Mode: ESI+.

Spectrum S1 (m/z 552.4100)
low [up to 8%]: m/z 57.0703 [C4H9+] 59.0496 69.0703 71.0858 [C5H11+] 73.0287 81.0702 85.1013 87.0441 95.0855 115.0754 133.0856 144.1101 172.1414 200.1727 227.2004 283.2630
mid [8 to 33%]: m/z 89.0598 [C4H9O2+]
high [over 33%]: m/z 142.9386 143.1067 [C8H15O2+] 171.1380 [C10H19O2+] 199.1692 [C12H23O2+]
Annotation?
Tentatively CCCCCCCC(=O)OCCOCCOCCOCCOCCOCCOC(=O)CCCCCCC or a related isomer (C28H54O9, [M+NH4]+). (p = 0.51). Retention 461 s.
Chance of each structure for C28H54O9 [M+NH4]+: CCCCCCCC(=O)OCCOCCOCCOCCOCCOCCOC(=O)CCCCCCC 42% | CCCCCCCCCC(=O)OCCOCCOCCOCCOCCOCCOC(=O)CCCCC 30% | CCCCCCCC(=O)OCCOCCOCCOCCOCCOCCOC(=O)C(CC)CCCC 5% | other 23%

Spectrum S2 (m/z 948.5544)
high [over 33%]: m/z 67.0546 [C5H7+] 79.0543 [C6H7+] 81.0700 [C6H9+] 87.0441 [C4H7O2+] 89.0597 [C4H9O2+] 91.0542 [C7H7+] 93.0699 [C7H9+] 95.0856 [C7H11+] 105.0700 [C8H9+] 107.0856 [C8H11+] 109.1012 [C8H13+] 117.0699 [C9H9+] 119.0855 [C9H11+] 121.1011 [C9H13+] 131.0855 [C10H11+] 133.0859 133.1011 135.1167 [C10H15+] 145.1011 [C11H13+] 147.1169 [C11H15+] 157.1013 [C12H13+] 159.1168 [C12H15+] 161.1324 [C12H17+] 171.1168 [C13H15+] 173.1324 [C13H17+] 185.1325 [C14H17+] 187.1482 [C14H19+] 391.3360 [C29H43+]
Best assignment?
C47H82NO18+; most likely C47H78O18 as [M+NH4]+. No structure assigned. (p = 0.81). Retention 455 s.

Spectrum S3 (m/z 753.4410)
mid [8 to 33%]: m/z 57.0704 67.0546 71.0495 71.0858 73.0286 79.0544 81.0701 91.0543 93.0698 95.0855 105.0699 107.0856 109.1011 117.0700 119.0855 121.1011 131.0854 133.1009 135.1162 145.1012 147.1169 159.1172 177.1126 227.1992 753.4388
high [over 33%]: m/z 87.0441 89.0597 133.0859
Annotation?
Tentative formulas, best first: C40H65O13+ (score 0.69, explains 100%). If right, neutral C40H64O13, [M+H]+. Assuming C40H65O13+: main product ions: 177.1126 C8H17O4+, 159.1172 C12H15+, 147.1169 C11H15+, 145.1012 C11H13+, 135.1162 C10H15+, 131.0854 C10H11+, 121.1011 C9H13+, 119.0855 C9H11+, 117.0700 C9H9+, 109.1011 C8H13+, 107.0856 C8H11+, 105.0699 C8H9+, 95.0855 C7H11+, 93.0698 C7H9+, 91.0543 C7H7+, 89.0597 C4H9O2+, 87.0441 C4H7O2+, 81.0701 C6H9+, 79.0544 C6H7+, 73.0286 C3H5O2+, 71.0858 C5H11+, 71.0495 C4H7O+, 67.0546 C5H7+, 57.0704 C4H9+. Retention 459 s.

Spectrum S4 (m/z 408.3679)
low [up to 8%]: m/z 59.0496 73.0652 [C4H9O+] 83.0857 87.0442 97.1012 107.0704 [C4H11O3+] 151.0964 [C6H15O4+] 285.2787 293.2057 349.2725 392.3459
mid [8 to 33%]: m/z 57.0703 [C4H9+] 71.0858 [C5H11+] 85.1013 [C6H13+] 177.1121 195.1227 [C8H19O5+] 391.3423 [C22H47O5+ (NH3 lost)] 408.3662 [C22H50NO5+ precursor]
high [over 33%]: m/z 89.0597 133.0859
Identity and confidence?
Tentatively 2-[2-[2-(2-tetradecoxyethoxy)ethoxy]ethoxy]ethanol, CCCCCCCCCCCCCCOCCOCCOCCOCCO or a related isomer (C22H46O5, [M+NH4]+). Likely class: Organooxygen compounds. (p = 0.69). Retention 465 s.
Chance of each structure for C22H46O5 [M+NH4]+: 2-[2-[2-(2-tetradecoxyethoxy)ethoxy]ethoxy]ethanol, CCCCCCCCCCCCCCOCCOCCOCCOCCO 69% | other 31%

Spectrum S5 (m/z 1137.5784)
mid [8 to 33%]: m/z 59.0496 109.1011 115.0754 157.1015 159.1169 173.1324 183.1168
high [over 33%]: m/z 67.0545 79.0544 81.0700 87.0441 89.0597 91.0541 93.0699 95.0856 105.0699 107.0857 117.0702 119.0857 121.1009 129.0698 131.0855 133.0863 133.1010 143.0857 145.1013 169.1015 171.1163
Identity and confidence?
Low-mass fragments fit 173.1324 C13H17+, 171.1163 C13H15+, 169.1015 C13H13+, 159.1169 C12H15+, 157.1015 C12H13+, 145.1013 C11H13+, 143.0857 C11H11+, 131.0855 C10H11+, 129.0698 C10H9+, 121.1009 C9H13+, 119.0857 C9H11+, 117.0702 C9H9+, 115.0754 C6H11O2+, 109.1011 C8H13+, 107.0857 C8H11+, 105.0699 C8H9+, 95.0856 C7H11+, 93.0699 C7H9+, 91.0541 C7H7+, 89.0597 C4H9O2+, 87.0441 C4H7O2+, 81.0700 C6H9+, 79.0544 C6H7+, 67.0545 C5H7+, 59.0496 C3H7O+. Retention 462 s.

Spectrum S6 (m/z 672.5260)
low [up to 8%]: m/z 59.0496 [C3H7O+] 67.0546 [C5H7+] 69.0702 [C5H9+] 73.0285 [C3H5O2+] 79.0544 81.0700 [C6H9+] 83.0856 [C6H11+] 91.0542 [C7H7+] 93.0699 [C7H9+] 97.1012 107.0856 [C8H11+] 109.1011 [C8H13+] 117.0911 [C6H13O2+] 121.1012 [C9H13+] 131.0704 [C6H11O3+] 135.1167 147.1169 313.2887 447.3463
mid [8 to 33%]: m/z 57.0703 [C4H9+] 71.0858 [C5H11+] 73.0651 [C4H9O+] 85.1013 [C6H13+] 87.0441 [C4H7O2+] 95.0855 [C7H11+] 177.1124 [C8H17O4+]
high [over 33%]: m/z 89.0597 [C4H9O2+] 133.0859
What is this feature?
Tentatively CCCCCCCCCCCCCCOCCOCCOCCOCCOCCOCCOCCOCCOCCOCCO or a related isomer (C34H70O11, [M+NH4]+). Likely class: Organooxygen compounds. (p = 0.57). Retention 457 s.
Chance of each structure for C34H70O11 [M+NH4]+: CCCCCCCCCCCCCCOCCOCCOCCOCCOCCOCCOCCOCCOCCOCCO 57% | other 43%

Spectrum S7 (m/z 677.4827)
low [up to 8%]: m/z 79.0546 [C6H7+] 109.1013 [C8H13+] 131.0703 [C6H11O3+] 144.0770 284.2662 447.3470
mid [8 to 33%]: m/z 57.0704 [C4H9+] 59.0496 [C3H7O+] 67.0546 [C5H7+] 69.0703 [C5H9+] 71.0858 [C5H11+] 73.0287 [C3H5O2+] 73.0652 [C4H9O+] 81.0701 [C6H9+] 85.1012 [C6H13+] 87.0441 [C4H7O2+] 91.0542 [C7H7+] 93.0696 [C7H9+] 95.0854 [C7H11+] 107.0857 [C8H11+] 119.0856 [C9H11+] 121.1014 [C9H13+] 133.1016 177.1125 [C8H17O4+] 677.4813 [C34H70NaO11+ precursor]
high [over 33%]: m/z 89.0597 [C4H9O2+] 133.0859 283.2625 [C18H35O2+]
Annotation?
Tentative composition C34H70NaO11+. Another ion of the same compound would help confirm this. (p = 0.71). Retention 457 s.

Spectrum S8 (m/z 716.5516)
low [up to 8%]: m/z 59.0495 [C3H7O+] 67.0545 [C5H7+] 69.0702 [C5H9+] 79.0545 [C6H7+] 80.0546 81.0701 [C6H9+] 83.0857 [C6H11+] 93.0700 [C7H9+] 95.0855 [C7H11+] 97.1012 [C7H13+] 102.0677 109.1012 [C8H13+] 131.0706 [C6H11O3+] 134.0894 166.0899 188.1032 221.1387 [C10H21O5+] 447.3474
mid [8 to 33%]: m/z 57.0703 [C4H9+] 71.0858 [C5H11+] 73.0287 [C3H5O2+] 73.0650 [C4H9O+] 85.1013 [C6H13+] 87.0441 [C4H7O2+] 117.0911 [C6H13O2+] 177.1121 [C8H17O4+]
high [over 33%]: m/z 89.0598 [C4H9O2+] 133.0859
Annotation?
C36H78NO12+; most likely C36H74O12 as [M+NH4]+. No structure assigned. (p = 0.75). Retention 456 s.
Chance of each structure for C36H74O12 [M+NH4]+: CCCCCCCCCCCCCCOCCOCCOCCOCCOCCOCCOCCOCCOCCOCCOCCO 38% | CCCCCCCCCCCCOCC(CC)OCCOCCOCCOCCOCCOCCOCCOCCOCCOCCO 7% | CCCCCCCCCCCCOCCCCOCCOCCOCCOCCOCCOCCOCCOCCOCCOCCO 4% | CCCCCCCCOCCOCCOCCOCCOCCOCCOCCOCCOCCOCCOCCOCCCCCC 3% | other 48%

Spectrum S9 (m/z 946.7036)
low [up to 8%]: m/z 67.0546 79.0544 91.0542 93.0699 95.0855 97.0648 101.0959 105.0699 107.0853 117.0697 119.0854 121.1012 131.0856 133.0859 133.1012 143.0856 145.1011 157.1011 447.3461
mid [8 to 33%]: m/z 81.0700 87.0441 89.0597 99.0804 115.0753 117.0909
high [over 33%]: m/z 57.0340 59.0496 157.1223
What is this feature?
Low-mass fragments fit 157.1223 C9H17O2+, 131.0856 C10H11+, 121.1012 C9H13+, 119.0854 C9H11+, 115.0753 C6H11O2+, 105.0699 C8H9+, 99.0804 C6H11O+, 95.0855 C7H11+, 93.0699 C7H9+, 91.0542 C7H7+, 89.0597 C4H9O2+, 87.0441 C4H7O2+, 81.0700 C6H9+, 79.0544 C6H7+, 67.0546 C5H7+, 59.0496 C3H7O+, 57.0340 C3H5O+. Retention 466 s.

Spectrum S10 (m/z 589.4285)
low [up to 8%]: m/z 55.0547 [C4H7+] 57.0703 [C4H9+] 59.0497 [C3H7O+] 67.0545 [C5H7+] 69.0701 [C5H9+] 71.0858 [C5H11+] 73.0287 [C3H5O2+] 79.0543 [C6H7+] 81.0700 [C6H9+] 83.0855 [C6H11+] 85.1012 [C6H13+] 87.0442 [C4H7O2+] 91.0543 [C7H7+] 93.0699 [C7H9+] 95.0856 [C7H11+] 105.0698 [C8H9+] 107.0855 [C8H11+] 109.1012 [C8H13+] 115.0755 [C6H11O2+] 121.1014 [C9H13+] 133.0859 133.1017 135.1169 [C10H15+] 149.1325 [C11H17+] 177.1122 [C8H17O4+] 273.2567 [C20H33+]
mid [8 to 33%]: m/z 89.0598 [C4H9O2+]
high [over 33%]: m/z 589.4291 [C30H62NaO9+ precursor]
What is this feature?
C30H62NaO9+; most likely C30H62O9 as [M+Na]+. No structure assigned. Another ion of the same compound would help confirm this. (p = 0.74). Retention 458 s.

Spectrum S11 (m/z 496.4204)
low [up to 8%]: m/z 59.0495 [C3H7O+] 71.0496 81.0700 [C6H9+] 87.0441 93.0699 [C7H9+] 97.1015 [C7H13+] 105.0701 117.0912 121.1014 [C9H13+] 123.1162 137.1324 227.2003 [C14H27O2+] 376.2912 447.3449 479.3948
mid [8 to 33%]: m/z 57.0704 [C4H9+] 71.0858 [C5H11+] 73.0651 [C4H9O+] 85.1012 [C6H13+] 95.0855 [C7H11+] 177.1121 283.1745 [C12H27O7+] 335.2199 375.2879 435.3080 436.3116
high [over 33%]: m/z 89.0597 133.0858
Identity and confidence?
Tentatively 3,6,9,12,15,18-Hexaoxadotriacontan-1-ol, CCCCCCCCCCCCCCOCCOCCOCCOCCOCCOCCO or a related isomer (C26H54O7, [M+NH4]+). Likely class: Organooxygen compounds. (p = 0.55). Retention 463 s.
Chance of each structure for C26H54O7 [M+NH4]+: 3,6,9,12,15,18-Hexaoxadotriacontan-1-ol, CCCCCCCCCCCCCCOCCOCCOCCOCCOCCOCCO 55% | other 45%

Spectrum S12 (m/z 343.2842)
low [up to 8%]: m/z 67.0544 87.0441 [C4H7O2+] 93.0696 97.1011 [C7H13+] 105.0337 107.0854 [C8H11+] 109.1011 [C8H13+] 123.1165 [C9H15+] 149.1325 [C11H17+] 163.1485 239.1494 284.2668
mid [8 to 33%]: m/z 57.0703 [C4H9+] 69.0701 [C5H9+] 71.0858 [C5H11+] 81.0698 [C6H9+] 83.0855 [C6H11+] 85.1011 [C6H13+] 95.0854 [C7H11+] 121.1007 [C9H13+] 135.1165 [C10H15+] 177.1121 247.2415 [C18H31+ (C2H8O4 lost)] 265.2517 [C18H33O+ (C2H6O3 lost)] 283.2622 [C18H35O2+ (C2H4O2 lost)] 327.2016
high [over 33%]: m/z 89.0597 133.0859
Best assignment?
Tentatively 9-acetyloxyoctadecanoic acid, CCCCCCCCCC(CCCCCCCC(=O)O)OC(C)=O or a related isomer (C20H38O4, [M+H]+). (p = 0.51). Retention 463 s.
Chance of each structure for C20H38O4 [M+H]+: 9-acetyloxyoctadecanoic acid, CCCCCCCCCC(CCCCCCCC(=O)O)OC(C)=O 10% | 10-acetyloxyoctadecanoic acid, CCCCCCCCC(CCCCCCCCC(=O)O)OC(C)=O 5% | 8-acetyloxyoctadecanoic acid, CCCCCCCCCCC(CCCCCCC(=O)O)OC(C)=O 4% | other 81%

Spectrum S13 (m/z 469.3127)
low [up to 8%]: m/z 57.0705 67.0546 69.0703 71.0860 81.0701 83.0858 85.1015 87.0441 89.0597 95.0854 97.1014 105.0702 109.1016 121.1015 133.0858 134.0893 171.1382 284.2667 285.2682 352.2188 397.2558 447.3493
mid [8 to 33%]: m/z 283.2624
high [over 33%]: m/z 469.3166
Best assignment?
Low-mass fragments fit 171.1382 C10H19O2+, 109.1016 C8H13+, 95.0854 C7H11+, 89.0597 C4H9O2+, 85.1015 C6H13+, 81.0701 C6H9+, 71.0860 C5H11+, 57.0705 C4H9+. Tentative formulas, best first: C24H46NaO7+ (score 0.14, explains 84%). Retention 467 s.

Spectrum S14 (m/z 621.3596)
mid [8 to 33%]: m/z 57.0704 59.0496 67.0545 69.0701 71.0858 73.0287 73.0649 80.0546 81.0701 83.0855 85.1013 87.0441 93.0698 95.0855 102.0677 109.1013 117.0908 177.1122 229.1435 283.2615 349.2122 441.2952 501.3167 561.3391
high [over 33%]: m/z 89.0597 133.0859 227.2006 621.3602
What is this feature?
Losses from the precursor: C2H4O2 to 561.3391, C6H12O6 to 441.2952. Low-mass fragments fit 109.1013 C8H13+, 95.0855 C7H11+, 93.0698 C7H9+, 89.0597 C4H9O2+, 87.0441 C4H7O2+, 85.1013 C6H13+, 83.0855 C6H11+, 81.0701 C6H9+, 73.0649 C4H9O+, 73.0287 C3H5O2+, 71.0858 C5H11+, 69.0701 C5H9+, 67.0545 C5H7+, 59.0496 C3H7O+, 57.0704 C4H9+. Tentative formulas, best first: C29H53N2O12+ (score 0.16, explains 92%). Retention 459 s.

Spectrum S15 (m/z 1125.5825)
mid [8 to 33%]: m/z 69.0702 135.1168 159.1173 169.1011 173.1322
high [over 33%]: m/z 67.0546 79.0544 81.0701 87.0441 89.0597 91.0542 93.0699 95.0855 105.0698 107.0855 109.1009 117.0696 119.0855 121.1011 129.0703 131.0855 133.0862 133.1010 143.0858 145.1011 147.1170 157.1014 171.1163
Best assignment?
Low-mass fragments fit 173.1322 C13H17+, 171.1163 C13H15+, 169.1011 C13H13+, 159.1173 C12H15+, 157.1014 C12H13+, 147.1170 C11H15+, 145.1011 C11H13+, 143.0858 C11H11+, 135.1168 C10H15+, 131.0855 C10H11+, 129.0703 C10H9+, 121.1011 C9H13+, 119.0855 C9H11+, 117.0696 C9H9+, 109.1009 C8H13+, 107.0855 C8H11+, 105.0698 C8H9+, 95.0855 C7H11+, 93.0699 C7H9+, 91.0542 C7H7+, 89.0597 C4H9O2+, 87.0441 C4H7O2+, 81.0701 C6H9+, 79.0544 C6H7+, 69.0702 C5H9+, 67.0546 C5H7+. Retention 456 s.

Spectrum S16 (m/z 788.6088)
low [up to 8%]: m/z 67.0545 [C5H7+] 71.0858 79.0544 81.0701 [C6H9+] 87.0442 [C4H7O2+] 91.0542 [C7H7+] 93.0699 [C7H9+] 95.0855 [C7H11+] 105.0698 107.0856 119.0856 [C9H11+] 121.1012 [C9H13+] 131.0856 [C10H11+] 133.0858 133.1010 135.1167 145.1012 147.1170 149.1324 159.1172 411.3260 447.3459
mid [8 to 33%]: m/z 57.0704 [C4H9+] 89.0597 [C4H9O2+] 115.1117 [C7H15O+] 117.0910 [C6H13O2+] 173.1537 [C10H21O2+]
high [over 33%]: m/z 59.0496 [C3H7O+]
Best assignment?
C40H86NO13+; most likely C40H82O13 as [M+NH4]+. No structure assigned. (p = 0.82). Retention 458 s.
Chance of each structure for C40H82O13 [M+NH4]+: CCCCOCC(C)OCC(C)OCC(C)OCC(C)OCC(C)OCC(C)OCC(C)OCC(C)OCC(C)OCC(C)OCC(C)OCC(C)O 40% | CCCCOC(C)COC(C)COC(C)COC(C)COC(C)COC(C)COC(C)COC(C)COC(C)COC(C)COC(C)COC(C)CO 26% | other 34%

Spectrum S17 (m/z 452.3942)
low [up to 8%]: m/z 69.0702 [C5H9+] 73.0651 [C4H9O+] 81.0701 83.0856 [C6H11+] 87.0439 90.0630 107.0700 111.1170 [C8H15+] 125.1328 151.0967 [C6H15O4+] 195.1223 285.2764 447.3455
mid [8 to 33%]: m/z 57.0703 [C4H9+] 71.0858 [C5H11+] 85.0285 [C4H5O2+] 85.1013 [C6H13+] 97.1012 [C7H13+] 121.0647 [C8H9O+] 177.1119 239.1490 [C10H23O6+] 333.3255 435.3670 [C24H51O6+ (NH3 lost)]
high [over 33%]: m/z 89.0597 98.9841 133.0859
What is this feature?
Tentatively CCCCCCCCCCCCCCOCCOCCOCCOCCOCCO or a related isomer (C24H50O6, [M+NH4]+). Likely class: Organooxygen compounds. (p = 0.53). Retention 464 s.
Chance of each structure for C24H50O6 [M+NH4]+: CCCCCCCCCCCCCCOCCOCCOCCOCCOCCO 53% | other 47%

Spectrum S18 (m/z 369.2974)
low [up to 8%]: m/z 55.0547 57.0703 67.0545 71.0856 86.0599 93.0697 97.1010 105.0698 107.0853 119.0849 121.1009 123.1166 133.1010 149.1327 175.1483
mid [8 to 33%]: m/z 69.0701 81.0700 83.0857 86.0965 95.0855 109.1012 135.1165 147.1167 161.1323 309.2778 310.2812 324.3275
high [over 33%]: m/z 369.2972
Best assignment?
Losses from the precursor: C2H4O2 to 309.2778. Low-mass fragments fit 161.1323 C12H17+, 149.1327 C11H17+, 147.1167 C11H15+, 135.1165 C10H15+, 123.1166 C9H15+, 121.1009 C9H13+, 119.0849 C9H11+, 109.1012 C8H13+, 107.0853 C8H11+, 105.0698 C8H9+, 97.1010 C7H13+, 95.0855 C7H11+, 93.0697 C7H9+, 86.0965 C5H12N+, 86.0599 C4H8NO+, 83.0857 C6H11+, 81.0700 C6H9+, 71.0856 C5H11+, 69.0701 C5H9+, 67.0545 C5H7+, 57.0703 C4H9+, 55.0547 C4H7+. Retention 467 s.

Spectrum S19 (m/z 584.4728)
low [up to 8%]: m/z 69.0702 [C5H9+] 73.0650 [C4H9O+] 83.0857 [C6H11+] 87.0441 [C4H7O2+] 97.1013 [C7H13+] 107.0703 111.1169 117.0909 [C6H13O2+] 221.1384 285.2805 329.3048 371.2278 447.3461 567.4468
mid [8 to 33%]: m/z 57.0703 [C4H9+] 71.0858 [C5H11+] 85.1013 [C6H13+] 177.1122 [C8H17O4+]
high [over 33%]: m/z 89.0597 [C4H9O2+] 133.0859
Which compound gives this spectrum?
Tentatively CCCCCCCCCCCCCCOCCOCCOCCOCCOCCOCCOCCOCCO or a related isomer (C30H62O9, [M+NH4]+). (p = 0.50). Retention 459 s.
Chance of each structure for C30H62O9 [M+NH4]+: CCCCCCCCCCCCCCOCCOCCOCCOCCOCCOCCOCCOCCO 50% | other 50%

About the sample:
Sample origin: Homo sapiens
Instrument: Q Exactive
Study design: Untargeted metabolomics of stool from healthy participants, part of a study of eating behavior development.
Sample metadata: clinical group: healthy; method: C18 RP-UHPLC, Q Exactive, positive mode; extract: ethanol-water (9:1); material: stool
Data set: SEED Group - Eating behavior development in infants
